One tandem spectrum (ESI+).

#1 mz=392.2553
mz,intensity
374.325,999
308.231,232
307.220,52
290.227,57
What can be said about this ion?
Ion formula C21H34N3O4+; adduct and structure open. A better scan would help confirm this. Some main peaks are unassigned, so the spectrum may be mixed. Observed at 13.0 min.

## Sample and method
Organism: Homo sapiens
Instrument: LTQ Orbitrap Velos
Sample metadata: time: 3 hours; material: Calu-3 2B4 cells; method: lipidomics, positive mode; treatment: MERS-CoV delta4b mutant infection
Data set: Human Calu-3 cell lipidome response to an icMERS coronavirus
